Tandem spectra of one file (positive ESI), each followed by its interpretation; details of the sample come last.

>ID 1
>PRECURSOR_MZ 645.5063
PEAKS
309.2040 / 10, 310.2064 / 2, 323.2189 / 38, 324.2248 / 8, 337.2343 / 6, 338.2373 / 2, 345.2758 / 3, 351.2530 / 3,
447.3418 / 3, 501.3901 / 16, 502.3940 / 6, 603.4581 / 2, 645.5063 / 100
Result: Best ion formula, uncertain: C38H70NaO6+. Retention time: 8.0 min.
Peak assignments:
645.5063 C38H70NaO6+ precursor
603.4581 C35H64NaO6+ loss of C3H6
501.3901 C30H54NaO4+
351.2530 C21H35O4+
345.2758 C21H38NaO2+
337.2343 C18H34NaO4+
323.2189 C17H32NaO4+
309.2040 C16H30NaO4+

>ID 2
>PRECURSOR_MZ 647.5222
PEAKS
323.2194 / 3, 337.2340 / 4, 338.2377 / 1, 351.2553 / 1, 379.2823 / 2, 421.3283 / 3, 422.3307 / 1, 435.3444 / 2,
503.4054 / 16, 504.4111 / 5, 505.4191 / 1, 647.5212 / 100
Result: Likely formula C38H72O6 ([M+Na]+, ion C38H72NaO6+). Class: Glycerolipids. Retention time: 8.9 min.
Peak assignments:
647.5212 C38H72NaO6+ precursor
503.4054 C30H56NaO4+
435.3444 C25H48NaO4+
421.3283 C24H46NaO4+
379.2823 C21H40NaO4+
337.2340 C18H34NaO4+
323.2194 C17H32NaO4+

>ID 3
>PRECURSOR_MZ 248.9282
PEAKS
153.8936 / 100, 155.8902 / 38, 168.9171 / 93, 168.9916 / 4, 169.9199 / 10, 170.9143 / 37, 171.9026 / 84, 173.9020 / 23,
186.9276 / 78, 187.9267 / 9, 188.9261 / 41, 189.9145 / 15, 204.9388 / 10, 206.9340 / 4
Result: Reads as inorganic or metal-containing ion. Retention time: 11.6 min.

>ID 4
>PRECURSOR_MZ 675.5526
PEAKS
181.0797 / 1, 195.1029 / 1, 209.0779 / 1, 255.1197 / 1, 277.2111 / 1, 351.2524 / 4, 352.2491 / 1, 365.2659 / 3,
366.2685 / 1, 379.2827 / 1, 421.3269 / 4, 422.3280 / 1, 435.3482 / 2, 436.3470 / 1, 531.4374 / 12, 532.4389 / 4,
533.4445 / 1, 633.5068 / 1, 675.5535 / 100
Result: Likely formula C40H76O6 ([M+Na]+, ion C40H76NaO6+). Class: Glycerolipids. This scan alone may not settle the call. Retention time: 9.7 min.
Peak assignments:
675.5535 C40H76NaO6+ precursor
633.5068 C37H70NaO6+ loss of C3H6
531.4374 C32H60NaO4+
435.3482 C27H47O4+
379.2827 C21H40NaO4+
365.2659 C20H38NaO4+
351.2524 C21H35O4+
255.1197 C11H20NaO5+
209.0779 C9H14NaO4+

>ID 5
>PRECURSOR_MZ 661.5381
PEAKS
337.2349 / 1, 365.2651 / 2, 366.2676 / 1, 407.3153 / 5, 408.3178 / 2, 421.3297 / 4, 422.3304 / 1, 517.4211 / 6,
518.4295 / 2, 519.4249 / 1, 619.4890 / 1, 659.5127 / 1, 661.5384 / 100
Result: Best ion formula, uncertain: C39H74NaO6+. Retention time: 8.7 min.
Peak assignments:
661.5384 C39H74NaO6+ precursor
619.4890 C36H68NaO6+ loss of C3H6
517.4211 C31H58NaO4+
407.3153 C25H43O4+
365.2651 C20H38NaO4+
337.2349 C18H34NaO4+

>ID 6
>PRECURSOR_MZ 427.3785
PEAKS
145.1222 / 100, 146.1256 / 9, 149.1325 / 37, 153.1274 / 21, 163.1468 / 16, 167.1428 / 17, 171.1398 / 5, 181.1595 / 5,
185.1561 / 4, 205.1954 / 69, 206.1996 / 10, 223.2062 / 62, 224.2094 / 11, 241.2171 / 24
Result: Likely formula C26H50O4 ([M+H]+, ion C26H51O4+). Class: Fatty Acyls. Retention time: 6.7 min.
Peak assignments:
241.2171 C15H29O2+
223.2062 C15H27O+
205.1954 C15H25+
181.1595 C12H21O+
167.1428 C11H19O+
153.1274 C10H17O+
149.1325 C11H17+
145.1222 C8H17O2+
Possible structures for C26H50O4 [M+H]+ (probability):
0.07 12-octanoyloxyoctadecanoic acid, CCCCCCCC(=O)OC(CCCCCC)CCCCCCCCCCC(=O)O
0.05 CCCCCCCCCCCCCCCC(CC(=O)O)OC(=O)CCCCCCC (in silico)
0.88 something else

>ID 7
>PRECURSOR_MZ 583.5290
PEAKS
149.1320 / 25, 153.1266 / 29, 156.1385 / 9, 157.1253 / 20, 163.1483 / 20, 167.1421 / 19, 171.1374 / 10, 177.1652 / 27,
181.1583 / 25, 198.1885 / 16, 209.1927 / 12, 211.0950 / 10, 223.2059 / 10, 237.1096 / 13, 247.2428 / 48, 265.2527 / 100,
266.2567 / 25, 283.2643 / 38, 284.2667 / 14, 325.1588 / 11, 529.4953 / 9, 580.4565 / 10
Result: [M+H]+ of C36H70O5; a weak lead is 12-(12-hydroxyoctadecanoyloxy)octadecanoic acid, CCCCCCC(O)CCCCCCCCCCC(=O)OC(CCCCCC)CCCCCCCCCCC(=O)O or something close to it. Class: Fatty Acyls. Retention time: 7.0 min.
Peak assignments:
265.2527 C18H33O+
247.2428 C18H31+
223.2059 C15H27O+
181.1583 C12H21O+
171.1374 C10H19O2+
167.1421 C11H19O+
163.1483 C12H19+
153.1266 C10H17O+
149.1320 C11H17+
Possible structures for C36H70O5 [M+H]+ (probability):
0.23 12-(12-hydroxyoctadecanoyloxy)octadecanoic acid, CCCCCCC(O)CCCCCCCCCCC(=O)OC(CCCCCC)CCCCCCCCCCC(=O)O
0.08 12-(7-hydroxyoctadecanoyloxy)octadecanoic acid, CCCCCCCCCCCC(O)CCCCCC(=O)OC(CCCCCC)CCCCCCCCCCC(=O)O
0.08 2-(12-hydroxyoctadecanoyloxy)octadecanoic acid, CCCCCCCCCCCCCCCCC(OC(=O)CCCCCCCCCCC(O)CCCCCC)C(=O)O
0.04 2-(18-hydroxyoctadecanoyloxy)octadecanoic acid, CCCCCCCCCCCCCCCCC(OC(=O)CCCCCCCCCCCCCCCCCO)C(=O)O
0.57 something else

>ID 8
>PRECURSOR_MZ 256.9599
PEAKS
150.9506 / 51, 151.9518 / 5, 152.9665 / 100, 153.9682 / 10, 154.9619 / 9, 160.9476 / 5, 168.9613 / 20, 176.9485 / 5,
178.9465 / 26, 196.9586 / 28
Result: Reads as inorganic or metal-containing ion. Retention time: 11.4 min.

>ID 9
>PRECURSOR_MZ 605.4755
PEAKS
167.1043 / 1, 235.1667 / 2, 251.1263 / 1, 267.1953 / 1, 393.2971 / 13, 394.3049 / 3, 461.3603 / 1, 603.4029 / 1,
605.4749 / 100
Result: Best ion formula, uncertain: C35H66NaO6+. Retention time: 8.2 min.
Peak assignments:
605.4749 C35H66NaO6+ precursor
461.3603 C27H50NaO4+
393.2971 C22H42NaO4+
267.1953 C16H27O3+
251.1263 C12H20NaO4+
235.1667 C13H24NaO2+
167.1043 C8H16NaO2+

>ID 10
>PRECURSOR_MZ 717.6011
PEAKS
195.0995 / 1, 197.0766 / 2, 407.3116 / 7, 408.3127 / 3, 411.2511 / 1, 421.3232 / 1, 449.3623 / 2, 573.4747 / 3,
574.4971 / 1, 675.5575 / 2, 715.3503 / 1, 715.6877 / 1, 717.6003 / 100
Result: The ion is C43H82NaO6+. This scan alone may not settle the call. Retention time: 10.5 min.

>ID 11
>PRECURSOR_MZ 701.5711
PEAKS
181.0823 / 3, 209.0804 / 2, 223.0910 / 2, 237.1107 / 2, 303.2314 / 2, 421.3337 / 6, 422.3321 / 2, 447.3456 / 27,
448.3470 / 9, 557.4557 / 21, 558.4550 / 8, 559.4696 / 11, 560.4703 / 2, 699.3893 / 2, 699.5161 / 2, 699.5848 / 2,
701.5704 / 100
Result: Best ion formula, uncertain: C44H77O6+. Retention time: 8.7 min.
Peak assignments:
701.5704 C44H77O6+ precursor
557.4557 C36H61O4+
447.3456 C28H47O4+
303.2314 C20H31O2+
209.0804 C11H13O4+

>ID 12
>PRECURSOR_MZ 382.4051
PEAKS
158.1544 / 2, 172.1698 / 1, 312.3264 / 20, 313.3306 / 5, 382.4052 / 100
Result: Likely amylamine-C20:0, CCCCCCCCCCCCCCCCCCCC(=O)NCCCCC or a close isomer (C25H51NO, [M+H]+). Class: Fatty Acyls. Retention time: 6.8 min.
Peak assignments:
382.4052 C25H52NO+ precursor
312.3264 C20H42NO+ loss of C5H10
172.1698 C10H22NO+
158.1544 C9H20NO+
Possible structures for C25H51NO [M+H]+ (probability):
0.23 amylamine-C20:0, CCCCCCCCCCCCCCCCCCCC(=O)NCCCCC
0.05 CCCCCCCCCCCCCCCCCCCC(=O)NCC(C)CC (in silico)
0.03 CCCCCCCCCCCCCCCCCCCC(=O)NCCC(C)C (in silico)
0.69 something else

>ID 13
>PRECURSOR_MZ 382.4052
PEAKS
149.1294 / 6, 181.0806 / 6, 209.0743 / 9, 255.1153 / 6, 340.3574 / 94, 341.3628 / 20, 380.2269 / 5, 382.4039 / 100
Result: The ion is C25H52NO+. This scan alone may not settle the call. Retention time: 7.2 min.
Peak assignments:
382.4039 C25H52NO+ precursor
340.3574 C22H46NO+ loss of C3H6
Possible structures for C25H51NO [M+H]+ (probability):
0.14 N-propan-2-yldocosanamide, CCCCCCCCCCCCCCCCCCCCCC(=O)NC(C)C
0.05 N-propyldocosanamide, CCCCCCCCCCCCCCCCCCCCCC(=O)NCCC
0.81 something else

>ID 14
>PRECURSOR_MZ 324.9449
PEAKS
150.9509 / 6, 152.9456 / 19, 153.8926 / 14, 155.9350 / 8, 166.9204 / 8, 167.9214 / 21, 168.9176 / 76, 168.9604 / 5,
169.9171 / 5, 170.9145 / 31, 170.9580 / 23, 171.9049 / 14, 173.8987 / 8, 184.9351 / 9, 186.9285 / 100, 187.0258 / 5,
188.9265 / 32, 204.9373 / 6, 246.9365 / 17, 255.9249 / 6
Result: Reads as inorganic or metal-containing ion. Retention time: 11.4 min.

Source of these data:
Mass spectrometer: maXis
Material: synthetic acyl ester mixture with fatty acid C8:0
Run type: standard
Method: LC-MS/MS, maXis Q-ToF, positive mode
Project: Synthetic mixtures of acyl esters
